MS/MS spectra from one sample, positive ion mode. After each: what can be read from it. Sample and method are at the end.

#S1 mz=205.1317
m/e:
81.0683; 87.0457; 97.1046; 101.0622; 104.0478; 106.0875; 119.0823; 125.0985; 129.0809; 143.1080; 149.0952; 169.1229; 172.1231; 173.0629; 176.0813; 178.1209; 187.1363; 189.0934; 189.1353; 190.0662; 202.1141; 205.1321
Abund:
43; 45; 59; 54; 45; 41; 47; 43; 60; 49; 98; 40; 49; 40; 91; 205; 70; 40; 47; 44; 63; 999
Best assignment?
Ion formula C10H18N2NaO+; adduct and structure open. Another ion of the same compound would help confirm this. Observed at 195 s.

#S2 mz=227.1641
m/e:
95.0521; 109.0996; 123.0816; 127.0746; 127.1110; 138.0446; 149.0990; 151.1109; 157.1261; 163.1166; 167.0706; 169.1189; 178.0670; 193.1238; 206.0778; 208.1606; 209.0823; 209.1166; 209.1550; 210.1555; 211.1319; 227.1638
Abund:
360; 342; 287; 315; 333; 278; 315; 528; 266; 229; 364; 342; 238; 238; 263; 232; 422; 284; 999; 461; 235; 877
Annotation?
Ion formula C13H23O3+; adduct and structure open. Some main peaks are unassigned, so the spectrum may be mixed. Observed at 155 s.

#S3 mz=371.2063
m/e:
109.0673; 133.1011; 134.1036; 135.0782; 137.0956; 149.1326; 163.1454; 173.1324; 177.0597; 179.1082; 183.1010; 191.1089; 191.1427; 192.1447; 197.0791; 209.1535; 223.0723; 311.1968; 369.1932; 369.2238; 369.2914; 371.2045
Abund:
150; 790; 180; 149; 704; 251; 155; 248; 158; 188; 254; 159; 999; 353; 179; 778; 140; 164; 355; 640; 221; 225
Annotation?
Ion formula C19H31O7+; adduct and structure open. Observed at 176 s.

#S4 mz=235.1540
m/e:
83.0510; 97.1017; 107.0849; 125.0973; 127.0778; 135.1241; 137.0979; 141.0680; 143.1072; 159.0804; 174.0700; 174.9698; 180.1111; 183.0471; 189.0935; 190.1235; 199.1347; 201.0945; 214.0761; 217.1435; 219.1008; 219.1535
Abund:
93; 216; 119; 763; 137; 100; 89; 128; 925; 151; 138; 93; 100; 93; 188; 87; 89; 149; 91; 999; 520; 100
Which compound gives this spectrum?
Ion C11H23O5+, likely [M+H]+ of C11H22O5; structure open. Observed at 182 s.

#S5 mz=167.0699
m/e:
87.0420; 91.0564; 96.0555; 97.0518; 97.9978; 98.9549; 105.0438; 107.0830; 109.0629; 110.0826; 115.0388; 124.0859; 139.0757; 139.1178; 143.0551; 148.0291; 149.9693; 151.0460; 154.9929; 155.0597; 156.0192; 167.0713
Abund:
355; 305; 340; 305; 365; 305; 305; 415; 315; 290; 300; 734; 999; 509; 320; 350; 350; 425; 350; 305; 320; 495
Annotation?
Tentative composition C9H11O3+. Some main peaks are unassigned, so the spectrum may be mixed. Observed at 144 s.

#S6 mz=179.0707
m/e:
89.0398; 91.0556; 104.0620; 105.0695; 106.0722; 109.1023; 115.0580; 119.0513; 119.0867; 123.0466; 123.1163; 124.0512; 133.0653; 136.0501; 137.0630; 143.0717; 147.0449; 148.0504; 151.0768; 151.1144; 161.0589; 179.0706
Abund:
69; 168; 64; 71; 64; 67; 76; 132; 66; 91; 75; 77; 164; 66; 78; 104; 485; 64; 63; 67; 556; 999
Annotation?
[M+H]+ of C10H10O3; probably Coniferyl aldehyde, COc1cc(C=CC=O)ccc1O or a near isomer. Observed at 203 s.

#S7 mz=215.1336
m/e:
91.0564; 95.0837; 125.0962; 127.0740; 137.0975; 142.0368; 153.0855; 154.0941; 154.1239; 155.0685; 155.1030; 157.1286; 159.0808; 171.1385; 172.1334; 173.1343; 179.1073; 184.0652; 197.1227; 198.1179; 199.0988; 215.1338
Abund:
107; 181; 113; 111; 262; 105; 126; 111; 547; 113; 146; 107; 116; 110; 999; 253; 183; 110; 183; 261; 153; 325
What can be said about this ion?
Neutral losses: H2O to 197.1227. No confident formula. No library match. Observed at 172 s.

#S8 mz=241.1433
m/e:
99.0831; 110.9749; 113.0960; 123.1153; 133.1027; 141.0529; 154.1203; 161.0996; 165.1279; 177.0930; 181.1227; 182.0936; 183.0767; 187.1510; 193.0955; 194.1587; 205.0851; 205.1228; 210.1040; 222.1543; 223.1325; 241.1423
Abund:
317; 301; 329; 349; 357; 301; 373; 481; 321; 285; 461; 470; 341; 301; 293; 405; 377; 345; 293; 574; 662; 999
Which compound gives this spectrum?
Tentative composition C13H21O4+. Some main peaks are unassigned, so the spectrum may be mixed. Observed at 225 s.

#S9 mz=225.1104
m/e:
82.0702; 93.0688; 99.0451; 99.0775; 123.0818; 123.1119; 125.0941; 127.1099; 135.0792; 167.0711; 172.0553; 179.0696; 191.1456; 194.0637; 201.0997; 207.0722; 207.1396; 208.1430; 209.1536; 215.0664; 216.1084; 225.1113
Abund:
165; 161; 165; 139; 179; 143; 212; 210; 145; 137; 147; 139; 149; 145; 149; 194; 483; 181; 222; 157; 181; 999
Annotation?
Tentative composition C10H18NaO4+. A better scan would help confirm this. Some main peaks are unassigned, so the spectrum may be mixed. Observed at 148 s.

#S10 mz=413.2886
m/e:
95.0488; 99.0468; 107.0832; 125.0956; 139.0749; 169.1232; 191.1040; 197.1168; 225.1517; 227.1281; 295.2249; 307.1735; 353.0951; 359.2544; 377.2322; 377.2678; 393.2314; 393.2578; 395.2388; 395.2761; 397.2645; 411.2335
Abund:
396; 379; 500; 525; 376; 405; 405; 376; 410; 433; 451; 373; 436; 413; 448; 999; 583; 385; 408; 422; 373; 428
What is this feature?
Tentative composition C23H41O6+. A better scan would help confirm this. Some main peaks are unassigned, so the spectrum may be mixed. Observed at 224 s.

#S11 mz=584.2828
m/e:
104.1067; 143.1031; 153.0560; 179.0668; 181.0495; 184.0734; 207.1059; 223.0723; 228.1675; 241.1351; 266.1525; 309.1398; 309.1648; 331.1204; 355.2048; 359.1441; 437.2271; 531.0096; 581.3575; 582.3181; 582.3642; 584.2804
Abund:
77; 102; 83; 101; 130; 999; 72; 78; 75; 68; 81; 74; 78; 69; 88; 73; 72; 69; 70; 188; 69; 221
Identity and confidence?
By mass alone: 104.1067 C5H14NO+. No confident formula. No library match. Observed at 225 s.

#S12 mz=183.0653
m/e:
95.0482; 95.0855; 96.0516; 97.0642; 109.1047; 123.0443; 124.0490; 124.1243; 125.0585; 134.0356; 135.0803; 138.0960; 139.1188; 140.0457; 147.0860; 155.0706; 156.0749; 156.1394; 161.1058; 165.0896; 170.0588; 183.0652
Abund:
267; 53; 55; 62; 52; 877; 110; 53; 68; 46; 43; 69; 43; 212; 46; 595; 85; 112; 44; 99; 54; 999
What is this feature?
Ion C9H11O4+, likely [M+H]+ of C9H10O4; structure open. A better scan would help confirm this. Observed at 180 s.
Fragment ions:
  95.0482 C6H7O+ loss of C3H4O3
  95.0855 C7H11+ loss of C2O4
  97.0642 C6H9O+ loss of C3H2O3
  123.0443 C7H7O2+ loss of C2H4O2
  155.0706 C8H11O3+ loss of CO
  183.0652 precursor
Possible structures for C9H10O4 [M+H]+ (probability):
  Syringaldehyde, COc1cc(C=O)cc(OC)c1O: 0.29
  2-hydroxy-4,6-dimethoxybenzaldehyde, COc1cc(O)c(C=O)c(OC)c1: 0.08
  COC1=C(OC)C2OC2(C=O)C=C1: 0.06
  something else: 0.57

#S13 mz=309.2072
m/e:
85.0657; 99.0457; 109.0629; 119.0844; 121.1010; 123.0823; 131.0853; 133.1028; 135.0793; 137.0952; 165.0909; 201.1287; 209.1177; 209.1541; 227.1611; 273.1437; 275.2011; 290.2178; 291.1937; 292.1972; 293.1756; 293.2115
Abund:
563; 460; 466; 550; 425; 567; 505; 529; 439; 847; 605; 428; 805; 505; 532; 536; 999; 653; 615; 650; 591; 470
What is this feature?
Tentative composition C18H29O4+. Observed at 215 s.

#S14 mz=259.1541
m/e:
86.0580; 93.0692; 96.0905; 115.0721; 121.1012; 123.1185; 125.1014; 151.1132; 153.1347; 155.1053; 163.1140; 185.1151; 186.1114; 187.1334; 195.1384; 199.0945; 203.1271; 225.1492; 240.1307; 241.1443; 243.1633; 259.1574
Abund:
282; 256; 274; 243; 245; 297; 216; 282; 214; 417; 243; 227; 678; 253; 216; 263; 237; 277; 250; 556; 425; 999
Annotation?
Neutral losses: H2O to 241.1443, CH2O2 + H2O to 195.1384. By mass alone: 121.1012 C9H13+, 93.0692 C7H9+. No confident formula. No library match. Observed at 218 s.

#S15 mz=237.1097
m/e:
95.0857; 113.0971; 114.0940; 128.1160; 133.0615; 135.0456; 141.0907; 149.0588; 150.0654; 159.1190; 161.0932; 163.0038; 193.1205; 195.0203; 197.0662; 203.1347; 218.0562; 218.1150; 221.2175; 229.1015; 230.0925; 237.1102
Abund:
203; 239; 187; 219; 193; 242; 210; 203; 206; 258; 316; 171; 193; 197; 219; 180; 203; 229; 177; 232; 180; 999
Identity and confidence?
Tentative composition C11H18NaO4+. Another ion of the same compound would help confirm this. Observed at 143 s.

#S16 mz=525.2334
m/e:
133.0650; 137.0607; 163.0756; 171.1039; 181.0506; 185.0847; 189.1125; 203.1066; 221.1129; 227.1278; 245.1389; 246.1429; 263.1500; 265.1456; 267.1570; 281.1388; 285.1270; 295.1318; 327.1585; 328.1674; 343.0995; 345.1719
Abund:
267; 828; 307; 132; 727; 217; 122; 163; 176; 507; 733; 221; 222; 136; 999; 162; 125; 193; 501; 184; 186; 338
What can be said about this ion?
Ion formula C26H37O11+; adduct and structure open. Observed at 200 s.
Fragment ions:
  133.0650 C9H9O+
  137.0607 C8H9O2+
  163.0756 C10H11O2+
  181.0506 C9H9O4+
  189.1125 C9H17O4+
  203.1066 C13H15O2+
  227.1278 C12H19O4+
  245.1389 C12H21O5+
  263.1500 C12H23O6+
  281.1388 C15H21O5+
  285.1270 C21H17O+
  327.1585 C20H23O4+
  328.1674 C20H24O4+•
  345.1719 C20H25O5+

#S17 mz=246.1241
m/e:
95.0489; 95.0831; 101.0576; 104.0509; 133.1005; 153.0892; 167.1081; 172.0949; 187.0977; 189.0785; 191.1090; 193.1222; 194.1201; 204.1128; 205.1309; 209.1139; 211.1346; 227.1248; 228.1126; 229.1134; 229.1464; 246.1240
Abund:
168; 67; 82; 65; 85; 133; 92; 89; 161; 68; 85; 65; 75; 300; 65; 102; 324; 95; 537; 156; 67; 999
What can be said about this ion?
[M+H]+ of C13H15N3O2; best candidate, uncertain: 4-Acetamidoantipyrine, CC(=O)Nc1c(C)n(C)n(-c2ccccc2)c1=O. Observed at 156 s.

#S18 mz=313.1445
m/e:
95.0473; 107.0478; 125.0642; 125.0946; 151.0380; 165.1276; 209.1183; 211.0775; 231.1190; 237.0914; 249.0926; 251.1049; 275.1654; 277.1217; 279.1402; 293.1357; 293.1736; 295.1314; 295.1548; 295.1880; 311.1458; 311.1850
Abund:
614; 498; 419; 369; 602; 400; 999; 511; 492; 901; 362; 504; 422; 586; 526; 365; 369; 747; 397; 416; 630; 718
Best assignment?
Ion formula C19H21O4+; adduct and structure open. A better scan would help confirm this. Observed at 188 s.

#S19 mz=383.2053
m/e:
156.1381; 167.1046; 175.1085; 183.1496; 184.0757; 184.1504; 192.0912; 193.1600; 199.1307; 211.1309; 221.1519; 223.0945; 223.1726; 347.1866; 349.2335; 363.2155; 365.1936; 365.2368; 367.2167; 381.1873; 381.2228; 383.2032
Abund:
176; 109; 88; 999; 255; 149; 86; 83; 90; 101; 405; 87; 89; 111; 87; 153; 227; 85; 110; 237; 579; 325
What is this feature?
Neutral losses: H2O to 365.1936, C6H10O5 to 221.1519. No confident formula. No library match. Observed at 218 s.

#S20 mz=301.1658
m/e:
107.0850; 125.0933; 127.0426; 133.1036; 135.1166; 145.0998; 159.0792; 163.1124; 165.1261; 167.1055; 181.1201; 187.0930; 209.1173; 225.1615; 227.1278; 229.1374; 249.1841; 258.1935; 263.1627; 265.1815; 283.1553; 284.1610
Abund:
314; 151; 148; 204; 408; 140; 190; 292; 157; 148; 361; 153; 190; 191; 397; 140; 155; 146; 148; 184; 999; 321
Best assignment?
Neutral losses: H2O to 283.1553. By mass alone: 163.1124 C11H15O+, 135.1166 C10H15+, 107.0850 C8H11+. Formula candidates: C16H21N4O2+, score 0.43. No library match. Observed at 227 s.

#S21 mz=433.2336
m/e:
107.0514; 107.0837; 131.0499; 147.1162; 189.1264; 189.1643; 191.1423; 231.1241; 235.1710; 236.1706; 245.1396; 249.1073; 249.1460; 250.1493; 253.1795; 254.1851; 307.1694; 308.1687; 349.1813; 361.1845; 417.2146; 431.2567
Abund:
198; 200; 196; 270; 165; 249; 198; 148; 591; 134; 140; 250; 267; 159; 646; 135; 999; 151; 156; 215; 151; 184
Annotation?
By mass alone: 147.1162 C11H15+. No confident formula. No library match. Observed at 226 s.

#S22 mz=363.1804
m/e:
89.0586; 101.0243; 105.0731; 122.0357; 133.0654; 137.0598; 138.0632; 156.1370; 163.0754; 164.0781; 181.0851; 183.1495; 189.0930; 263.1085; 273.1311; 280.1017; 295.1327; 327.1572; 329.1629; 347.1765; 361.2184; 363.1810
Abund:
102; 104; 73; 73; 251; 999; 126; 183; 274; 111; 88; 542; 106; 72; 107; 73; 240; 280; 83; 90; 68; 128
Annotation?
Tentatively Secoisolariciresinol, COc1cc(CC(CO)C(CO)Cc2ccc(O)c(OC)c2)ccc1O or a related isomer (C20H26O6, [M+H]+). Observed at 200 s.
Fragment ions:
  101.0243 C4H5O3+
  133.0654 C9H9O+
  137.0598 C8H9O2+
  163.0754 C10H11O2+
  181.0851 C10H13O3+
  295.1327 C19H19O3+ loss of CH8O3
  327.1572 C20H23O4+ loss of 2 H2O
  363.1810 precursor
Possible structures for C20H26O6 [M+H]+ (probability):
  Secoisolariciresinol, COc1cc(CC(CO)C(CO)Cc2ccc(O)c(OC)c2)ccc1O: 0.24
  COc1cc(CC(CO)C(CO)Cc2ccc(O)c(CO)c2)ccc1O: 0.07
  Tetrahydrodehydrodiconiferyl alcohol, COc1cc(CC(CO)c2cc(CCCO)cc(OC)c2O)ccc1O: 0.06
  something else: 0.63

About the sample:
Listed for the study as a whole: Homo sapiens, environmental samples
MS platform: maXis
Preparation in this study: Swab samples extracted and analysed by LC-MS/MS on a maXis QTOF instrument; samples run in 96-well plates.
Sample metadata: material: house floor surface
Dataset: Amazon skin and environmental samples
